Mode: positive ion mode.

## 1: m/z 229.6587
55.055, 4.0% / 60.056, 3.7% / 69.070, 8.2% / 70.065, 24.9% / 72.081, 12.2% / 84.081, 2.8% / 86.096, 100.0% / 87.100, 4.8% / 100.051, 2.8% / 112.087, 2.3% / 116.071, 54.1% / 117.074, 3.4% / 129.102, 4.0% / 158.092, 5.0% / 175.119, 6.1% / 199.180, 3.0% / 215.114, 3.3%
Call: Not annotated. Eluted at 3.0 min.

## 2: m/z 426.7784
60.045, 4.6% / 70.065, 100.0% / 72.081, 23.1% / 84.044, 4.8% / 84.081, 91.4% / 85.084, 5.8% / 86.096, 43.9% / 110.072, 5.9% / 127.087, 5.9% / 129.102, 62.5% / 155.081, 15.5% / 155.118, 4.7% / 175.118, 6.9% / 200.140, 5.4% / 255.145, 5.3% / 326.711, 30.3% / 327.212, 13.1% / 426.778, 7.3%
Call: Small ions: 155.081 C7H11N2O2+, 129.102 C6H13N2O+, 127.087 C6H11N2O+, 110.072 C5H8N3+, 86.096 C5H12N+, 84.081 C5H10N+, 72.081 C4H10N+, 70.065 C4H8N+. Eluted at 3.5 min.

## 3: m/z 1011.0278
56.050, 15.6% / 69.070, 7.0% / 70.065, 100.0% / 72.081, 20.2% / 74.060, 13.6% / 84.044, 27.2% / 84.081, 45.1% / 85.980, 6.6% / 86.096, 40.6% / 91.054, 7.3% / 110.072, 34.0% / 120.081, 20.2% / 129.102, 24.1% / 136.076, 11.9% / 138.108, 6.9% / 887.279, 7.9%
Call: Small ions: 136.076 C8H10NO+, 129.102 C6H13N2O+, 120.081 C8H10N+, 110.072 C5H8N3+, 91.054 C7H7+, 86.096 C5H12N+, 84.081 C5H10N+, 84.044 C4H6NO+, 74.060 C3H8NO+, 72.081 C4H10N+, 70.065 C4H8N+, 69.070 C5H9+, 56.050 C3H6N+. Eluted at 4.9 min.

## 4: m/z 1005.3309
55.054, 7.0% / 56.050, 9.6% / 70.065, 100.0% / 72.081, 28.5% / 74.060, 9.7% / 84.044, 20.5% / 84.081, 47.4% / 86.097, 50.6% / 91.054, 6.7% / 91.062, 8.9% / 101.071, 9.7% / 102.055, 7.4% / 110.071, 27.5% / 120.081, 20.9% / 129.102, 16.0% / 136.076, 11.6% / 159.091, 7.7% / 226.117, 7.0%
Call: Small ions: 159.091 C10H11N2+, 136.076 C8H10NO+, 129.102 C6H13N2O+, 120.081 C8H10N+, 110.071 C5H8N3+, 102.055 C4H8NO2+, 101.071 C4H9N2O+, 91.054 C7H7+, 86.097 C5H12N+, 84.081 C5H10N+, 84.044 C4H6NO+, 74.060 C3H8NO+, 72.081 C4H10N+, 70.065 C4H8N+, 56.050 C3H6N+, 55.054 C4H7+. Eluted at 4.8 min.

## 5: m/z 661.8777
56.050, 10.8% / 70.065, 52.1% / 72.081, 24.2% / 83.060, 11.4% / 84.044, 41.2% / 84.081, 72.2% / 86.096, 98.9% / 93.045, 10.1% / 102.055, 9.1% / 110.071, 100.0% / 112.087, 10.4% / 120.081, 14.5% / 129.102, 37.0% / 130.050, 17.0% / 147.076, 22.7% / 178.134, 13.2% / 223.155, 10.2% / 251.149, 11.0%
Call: Small ions: 147.076 C5H11N2O3+, 130.050 C5H8NO3+, 129.102 C6H13N2O+, 120.081 C8H10N+, 112.087 C5H10N3+, 110.071 C5H8N3+, 102.055 C4H8NO2+, 93.045 C5H5N2+, 86.096 C5H12N+, 84.081 C5H10N+, 84.044 C4H6NO+, 83.060 C4H7N2+, 72.081 C4H10N+, 70.065 C4H8N+, 56.050 C3H6N+. Eluted at 4.3 min.

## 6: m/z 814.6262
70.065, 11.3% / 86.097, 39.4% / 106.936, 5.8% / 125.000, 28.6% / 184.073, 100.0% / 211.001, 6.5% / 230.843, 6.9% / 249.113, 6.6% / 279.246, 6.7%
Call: Small ions: 86.097 C5H12N+, 70.065 C4H8N+. Eluted at 1.0 min.

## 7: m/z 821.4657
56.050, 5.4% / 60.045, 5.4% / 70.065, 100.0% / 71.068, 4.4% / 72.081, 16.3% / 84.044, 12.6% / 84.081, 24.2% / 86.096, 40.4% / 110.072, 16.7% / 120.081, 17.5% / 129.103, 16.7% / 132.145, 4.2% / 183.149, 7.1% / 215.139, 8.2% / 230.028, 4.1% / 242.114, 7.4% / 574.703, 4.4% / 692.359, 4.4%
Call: Small ions: 129.103 C6H13N2O+, 120.081 C8H10N+, 110.072 C5H8N3+, 86.096 C5H12N+, 84.081 C5H10N+, 84.044 C4H6NO+, 72.081 C4H10N+, 70.065 C4H8N+, 60.045 C2H6NO+, 56.050 C3H6N+. Eluted at 4.8 min.

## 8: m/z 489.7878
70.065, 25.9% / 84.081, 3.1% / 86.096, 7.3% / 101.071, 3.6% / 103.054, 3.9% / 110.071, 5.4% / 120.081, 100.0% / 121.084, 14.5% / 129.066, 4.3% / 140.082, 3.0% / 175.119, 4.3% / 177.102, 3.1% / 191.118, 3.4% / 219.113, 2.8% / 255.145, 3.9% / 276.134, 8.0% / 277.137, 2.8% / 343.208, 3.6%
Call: Small ions: 120.081 C8H10N+, 110.071 C5H8N3+, 86.096 C5H12N+, 70.065 C4H8N+. Eluted at 3.3 min.

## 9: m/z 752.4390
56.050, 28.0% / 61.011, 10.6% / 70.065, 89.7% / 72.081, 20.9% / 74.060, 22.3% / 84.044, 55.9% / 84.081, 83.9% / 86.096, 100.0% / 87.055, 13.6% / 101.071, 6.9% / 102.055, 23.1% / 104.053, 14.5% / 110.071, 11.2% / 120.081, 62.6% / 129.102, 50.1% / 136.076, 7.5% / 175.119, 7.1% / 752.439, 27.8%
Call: Small ions: 136.076 C8H10NO+, 129.102 C6H13N2O+, 120.081 C8H10N+, 110.071 C5H8N3+, 102.055 C4H8NO2+, 101.071 C4H9N2O+, 87.055 C3H7N2O+, 86.096 C5H12N+, 84.081 C5H10N+, 84.044 C4H6NO+, 74.060 C3H8NO+, 72.081 C4H10N+, 70.065 C4H8N+, 56.050 C3H6N+. Eluted at 4.7 min.

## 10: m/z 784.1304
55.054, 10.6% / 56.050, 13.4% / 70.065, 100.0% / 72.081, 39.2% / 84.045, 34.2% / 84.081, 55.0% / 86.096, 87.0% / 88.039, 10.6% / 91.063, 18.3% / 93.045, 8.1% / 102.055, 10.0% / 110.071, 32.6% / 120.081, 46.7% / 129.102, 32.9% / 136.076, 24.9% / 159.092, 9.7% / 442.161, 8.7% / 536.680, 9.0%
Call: Small ions: 159.092 C10H11N2+, 136.076 C8H10NO+, 129.102 C6H13N2O+, 120.081 C8H10N+, 110.071 C5H8N3+, 102.055 C4H8NO2+, 93.045 C5H5N2+, 88.039 C3H6NO2+, 86.096 C5H12N+, 84.081 C5H10N+, 84.045 C4H6NO+, 72.081 C4H10N+, 70.065 C4H8N+, 56.050 C3H6N+, 55.054 C4H7+. Eluted at 4.8 min.

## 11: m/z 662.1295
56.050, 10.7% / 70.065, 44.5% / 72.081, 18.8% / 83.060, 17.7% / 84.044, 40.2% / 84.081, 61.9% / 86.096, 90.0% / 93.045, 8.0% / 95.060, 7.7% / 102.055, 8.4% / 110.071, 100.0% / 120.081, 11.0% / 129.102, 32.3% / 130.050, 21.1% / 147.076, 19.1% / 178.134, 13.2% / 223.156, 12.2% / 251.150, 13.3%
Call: Small ions: 147.076 C5H11N2O3+, 130.050 C5H8NO3+, 129.102 C6H13N2O+, 120.081 C8H10N+, 110.071 C5H8N3+, 102.055 C4H8NO2+, 95.060 C5H7N2+, 93.045 C5H5N2+, 86.096 C5H12N+, 84.081 C5H10N+, 84.044 C4H6NO+, 83.060 C4H7N2+, 72.081 C4H10N+, 70.065 C4H8N+, 56.050 C3H6N+. Eluted at 4.3 min.

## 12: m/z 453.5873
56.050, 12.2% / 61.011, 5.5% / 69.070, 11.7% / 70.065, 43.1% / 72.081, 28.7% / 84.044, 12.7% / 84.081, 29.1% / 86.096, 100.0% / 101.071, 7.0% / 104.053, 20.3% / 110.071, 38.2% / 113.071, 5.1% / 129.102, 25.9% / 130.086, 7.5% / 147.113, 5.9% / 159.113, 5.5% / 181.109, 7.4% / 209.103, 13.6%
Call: Small ions: 159.113 C7H15N2O2+, 147.113 C6H15N2O2+, 130.086 C6H12NO2+, 129.102 C6H13N2O+, 113.071 C5H9N2O+, 110.071 C5H8N3+, 101.071 C4H9N2O+, 86.096 C5H12N+, 84.081 C5H10N+, 84.044 C4H6NO+, 72.081 C4H10N+, 70.065 C4H8N+, 69.070 C5H9+, 56.050 C3H6N+. Eluted at 3.6 min.

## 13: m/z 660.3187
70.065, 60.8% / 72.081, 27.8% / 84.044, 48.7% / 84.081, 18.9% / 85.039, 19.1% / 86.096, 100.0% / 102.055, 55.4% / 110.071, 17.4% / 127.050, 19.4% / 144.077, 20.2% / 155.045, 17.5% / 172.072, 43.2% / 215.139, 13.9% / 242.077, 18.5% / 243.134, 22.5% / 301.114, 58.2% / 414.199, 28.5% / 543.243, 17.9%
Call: Tentative composition C27H46N7O12+. This spectrum alone may not be enough to confirm it. Eluted at 3.9 min.
Candidates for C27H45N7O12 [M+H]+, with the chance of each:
  0.15 CCC(C)C(N)C(=O)NCC(=O)NC(C(=O)NC(CC(=O)O)C(=O)NC(CCC(N)=O)C(=O)NC(CCC(=O)O)C(=O)O)C(C)C (in silico)
  0.85 not listed
Annotated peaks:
  70.065 C4H8N+
  72.081 C4H10N+
  84.044 C4H6NO+
  84.081 C5H10N+
  85.039 C3H5N2O+
  86.096 C5H12N+
  102.055 C4H8NO2+
  110.071 C5H8N3+
  127.050 C5H7N2O2+
  144.077 C5H10N3O2+
  155.045 C6H7N2O3+
  172.072 C6H10N3O3+
  215.139 C10H19N2O3+
  242.077 C9H12N3O5+
  243.134 C11H19N2O4+

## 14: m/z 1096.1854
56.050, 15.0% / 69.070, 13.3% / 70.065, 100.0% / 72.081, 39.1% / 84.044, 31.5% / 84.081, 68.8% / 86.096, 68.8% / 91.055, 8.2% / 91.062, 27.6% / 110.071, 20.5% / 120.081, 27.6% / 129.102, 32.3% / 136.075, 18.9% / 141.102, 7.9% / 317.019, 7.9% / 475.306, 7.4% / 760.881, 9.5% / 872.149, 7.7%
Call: Small ions: 141.102 C7H13N2O+, 136.075 C8H10NO+, 129.102 C6H13N2O+, 120.081 C8H10N+, 110.071 C5H8N3+, 91.055 C7H7+, 86.096 C5H12N+, 84.081 C5H10N+, 84.044 C4H6NO+, 72.081 C4H10N+, 70.065 C4H8N+, 69.070 C5H9+, 56.050 C3H6N+. Eluted at 4.9 min.

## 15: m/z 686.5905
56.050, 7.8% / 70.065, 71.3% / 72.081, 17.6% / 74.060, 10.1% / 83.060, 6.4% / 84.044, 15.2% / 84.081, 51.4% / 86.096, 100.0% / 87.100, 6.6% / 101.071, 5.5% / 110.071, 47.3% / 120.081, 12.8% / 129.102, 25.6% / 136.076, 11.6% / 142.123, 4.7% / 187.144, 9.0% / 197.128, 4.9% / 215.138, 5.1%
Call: Small ions: 136.076 C8H10NO+, 129.102 C6H13N2O+, 120.081 C8H10N+, 110.071 C5H8N3+, 101.071 C4H9N2O+, 86.096 C5H12N+, 84.081 C5H10N+, 84.044 C4H6NO+, 83.060 C4H7N2+, 74.060 C3H8NO+, 72.081 C4H10N+, 70.065 C4H8N+, 56.050 C3H6N+. Eluted at 4.5 min.

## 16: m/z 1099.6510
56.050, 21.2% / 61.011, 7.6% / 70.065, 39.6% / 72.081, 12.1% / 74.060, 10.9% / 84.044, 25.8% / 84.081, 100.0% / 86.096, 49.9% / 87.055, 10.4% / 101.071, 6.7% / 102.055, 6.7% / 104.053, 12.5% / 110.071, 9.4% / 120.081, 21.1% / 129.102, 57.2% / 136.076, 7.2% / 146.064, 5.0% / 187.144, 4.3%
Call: Small ions: 136.076 C8H10NO+, 129.102 C6H13N2O+, 120.081 C8H10N+, 110.071 C5H8N3+, 102.055 C4H8NO2+, 101.071 C4H9N2O+, 87.055 C3H7N2O+, 86.096 C5H12N+, 84.081 C5H10N+, 84.044 C4H6NO+, 74.060 C3H8NO+, 72.081 C4H10N+, 70.065 C4H8N+, 56.050 C3H6N+. Eluted at 4.6 min.

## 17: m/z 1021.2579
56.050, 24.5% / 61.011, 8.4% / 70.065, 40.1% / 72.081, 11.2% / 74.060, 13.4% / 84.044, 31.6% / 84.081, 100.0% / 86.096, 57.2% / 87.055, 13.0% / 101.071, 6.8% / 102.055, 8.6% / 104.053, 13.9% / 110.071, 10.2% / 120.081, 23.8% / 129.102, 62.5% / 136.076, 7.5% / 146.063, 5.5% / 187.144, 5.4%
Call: Small ions: 136.076 C8H10NO+, 129.102 C6H13N2O+, 120.081 C8H10N+, 110.071 C5H8N3+, 102.055 C4H8NO2+, 101.071 C4H9N2O+, 87.055 C3H7N2O+, 86.096 C5H12N+, 84.081 C5H10N+, 84.044 C4H6NO+, 74.060 C3H8NO+, 72.081 C4H10N+, 70.065 C4H8N+, 56.050 C3H6N+. Eluted at 4.6 min.

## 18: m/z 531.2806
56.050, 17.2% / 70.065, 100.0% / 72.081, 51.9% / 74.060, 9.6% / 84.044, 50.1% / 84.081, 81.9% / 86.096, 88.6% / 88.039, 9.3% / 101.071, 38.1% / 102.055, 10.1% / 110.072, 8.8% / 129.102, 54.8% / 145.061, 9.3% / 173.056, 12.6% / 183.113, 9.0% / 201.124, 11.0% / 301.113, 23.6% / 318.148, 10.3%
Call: Small ions: 173.056 C6H9N2O4+, 145.061 C5H9N2O3+, 129.102 C6H13N2O+, 110.072 C5H8N3+, 102.055 C4H8NO2+, 101.071 C4H9N2O+, 88.039 C3H6NO2+, 86.096 C5H12N+, 84.081 C5H10N+, 84.044 C4H6NO+, 74.060 C3H8NO+, 72.081 C4H10N+, 70.065 C4H8N+, 56.050 C3H6N+. Formula candidates: C27H39N4O7+ (94% of fragment height). Eluted at 3.7 min.

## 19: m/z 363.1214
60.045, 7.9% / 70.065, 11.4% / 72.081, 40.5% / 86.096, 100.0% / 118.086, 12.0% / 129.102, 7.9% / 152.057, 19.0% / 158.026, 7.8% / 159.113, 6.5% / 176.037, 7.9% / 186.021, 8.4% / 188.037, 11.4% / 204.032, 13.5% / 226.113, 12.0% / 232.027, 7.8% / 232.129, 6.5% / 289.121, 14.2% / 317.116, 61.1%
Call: Mass differences fit CH2O2 to 317.116, C2H2O3 to 289.121. Small ions: 159.113 C7H15N2O2+, 129.102 C6H13N2O+, 118.086 C5H12NO2+, 86.096 C5H12N+, 72.081 C4H10N+, 70.065 C4H8N+, 60.045 C2H6NO+. Formula candidates: C14H23N2O7S+ (87% of fragment height). Eluted at 1.1 min.

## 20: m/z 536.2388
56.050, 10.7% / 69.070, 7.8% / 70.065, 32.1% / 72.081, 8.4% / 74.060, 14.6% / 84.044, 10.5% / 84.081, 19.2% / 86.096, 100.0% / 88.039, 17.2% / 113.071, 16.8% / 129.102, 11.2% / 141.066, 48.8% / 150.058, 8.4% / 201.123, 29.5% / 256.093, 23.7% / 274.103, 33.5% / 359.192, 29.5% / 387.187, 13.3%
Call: Likely formula C21H37N5O9S ([M+H]+, ion C21H38N5O9S+). Eluted at 3.7 min.
Candidates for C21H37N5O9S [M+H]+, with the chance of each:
  0.16 CCC(C)C(NC(=O)C(CC(=O)O)NC(=O)C(NC(=O)CN)C(C)O)C(=O)NC(CCSC)C(=O)O (in silico)
  0.84 not listed
Annotated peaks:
  56.050 C3H6N+
  69.070 C5H9+
  70.065 C4H8N+
  72.081 C4H10N+
  74.060 C3H8NO+
  84.044 C4H6NO+
  84.081 C5H10N+
  86.096 C5H12N+
  88.039 C3H6NO2+
  113.071 C5H9N2O+
  129.102 C6H13N2O+
  141.066 C6H9N2O2+
  150.058 C5H12NO2S+
  201.123 C9H17N2O3+
  256.093 C10H14N3O5+
  274.103 C10H16N3O6+
  359.192 C15H27N4O6+
  387.187 C16H27N4O7+

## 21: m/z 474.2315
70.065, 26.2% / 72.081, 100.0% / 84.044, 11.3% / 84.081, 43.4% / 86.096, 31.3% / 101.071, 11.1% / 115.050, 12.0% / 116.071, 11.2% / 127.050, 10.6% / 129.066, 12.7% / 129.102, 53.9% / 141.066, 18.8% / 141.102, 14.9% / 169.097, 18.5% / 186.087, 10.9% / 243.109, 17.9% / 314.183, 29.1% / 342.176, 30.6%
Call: Likely formula C21H33N5O6 ([M+Na]+, ion C21H33N5NaO6+). This ion alone may not settle the call. Eluted at 1.2 min.
Annotated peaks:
  70.065 C4H8N+
  72.081 C4H10N+
  84.044 C4H6NO+
  84.081 C5H10N+
  86.096 C5H12N+
  101.071 C4H9N2O+
  115.050 C4H7N2O2+
  116.071 C5H10NO2+
  127.050 C5H7N2O2+
  129.066 C5H9N2O2+
  129.102 C6H13N2O+
  141.066 C6H9N2O2+
  141.102 C7H13N2O+
  169.097 C8H13N2O2+
  186.087 C7H12N3O3+
  243.109 C9H15N4O4+

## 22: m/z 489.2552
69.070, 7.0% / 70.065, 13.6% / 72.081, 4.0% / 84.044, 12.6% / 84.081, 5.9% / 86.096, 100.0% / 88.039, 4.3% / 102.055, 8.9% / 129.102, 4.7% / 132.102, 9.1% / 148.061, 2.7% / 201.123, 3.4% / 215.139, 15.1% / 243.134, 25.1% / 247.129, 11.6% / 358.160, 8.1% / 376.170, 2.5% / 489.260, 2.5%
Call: Likely formula C21H36N4O9 ([M+H]+, ion C21H37N4O9+). Likely class: Polypeptides. Eluted at 3.8 min.
Annotated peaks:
  69.070 C5H9+
  70.065 C4H8N+
  72.081 C4H10N+
  84.044 C4H6NO+
  84.081 C5H10N+
  86.096 C5H12N+
  88.039 C3H6NO2+
  102.055 C4H8NO2+
  129.102 C6H13N2O+
  132.102 C6H14NO2+
  215.139 C10H19N2O3+
  243.134 C11H19N2O4+
  247.129 C10H19N2O5+
  358.160 C15H24N3O7+
  489.260 precursor

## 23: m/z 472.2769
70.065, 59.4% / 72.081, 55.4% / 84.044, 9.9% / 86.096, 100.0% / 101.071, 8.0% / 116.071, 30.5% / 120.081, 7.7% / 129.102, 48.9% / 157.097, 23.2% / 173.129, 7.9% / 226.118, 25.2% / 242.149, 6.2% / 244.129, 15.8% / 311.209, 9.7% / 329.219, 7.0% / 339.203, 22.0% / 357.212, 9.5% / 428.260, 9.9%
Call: Likely formula C21H37N5O7 ([M+H]+, ion C21H38N5O7+). Eluted at 4.1 min.
Annotated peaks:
  70.065 C4H8N+
  72.081 C4H10N+
  84.044 C4H6NO+
  86.096 C5H12N+
  101.071 C4H9N2O+
  116.071 C5H10NO2+
  120.081 C8H10N+
  129.102 C6H13N2O+
  157.097 C7H13N2O2+
  173.129 C8H17N2O2+
  226.118 C10H16N3O3+
  244.129 C10H18N3O4+
  329.219 C15H29N4O4+
  339.203 C16H27N4O4+
  357.212 C16H29N4O5+

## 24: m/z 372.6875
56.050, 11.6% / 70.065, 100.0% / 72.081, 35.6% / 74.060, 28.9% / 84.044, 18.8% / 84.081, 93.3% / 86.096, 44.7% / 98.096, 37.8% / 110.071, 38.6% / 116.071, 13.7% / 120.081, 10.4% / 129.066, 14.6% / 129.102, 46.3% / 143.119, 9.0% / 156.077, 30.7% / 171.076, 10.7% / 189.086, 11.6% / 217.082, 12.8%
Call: Small ions: 171.076 C7H11N2O3+, 156.077 C6H10N3O2+, 143.119 C7H15N2O+, 129.102 C6H13N2O+, 129.066 C5H9N2O2+, 120.081 C8H10N+, 116.071 C5H10NO2+, 110.071 C5H8N3+, 98.096 C6H12N+, 86.096 C5H12N+, 84.081 C5H10N+, 84.044 C4H6NO+, 74.060 C3H8NO+, 72.081 C4H10N+, 70.065 C4H8N+, 56.050 C3H6N+. Eluted at 3.1 min.

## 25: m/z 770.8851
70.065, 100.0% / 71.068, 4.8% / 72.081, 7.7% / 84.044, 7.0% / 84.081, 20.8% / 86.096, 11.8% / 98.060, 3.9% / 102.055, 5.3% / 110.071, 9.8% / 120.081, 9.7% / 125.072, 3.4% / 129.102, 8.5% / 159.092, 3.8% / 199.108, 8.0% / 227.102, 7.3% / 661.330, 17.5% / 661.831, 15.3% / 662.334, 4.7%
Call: Small ions: 129.102 C6H13N2O+, 120.081 C8H10N+, 110.071 C5H8N3+, 102.055 C4H8NO2+, 86.096 C5H12N+, 84.081 C5H10N+, 84.044 C4H6NO+, 72.081 C4H10N+, 70.065 C4H8N+. Eluted at 4.2 min.

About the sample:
Sample origin: Mus musculus
Mass spectrometer: Q Exactive
Material: ileum
Extract: 70% methanol
Data set: BAAT knockout mouse metabolome
MassIVE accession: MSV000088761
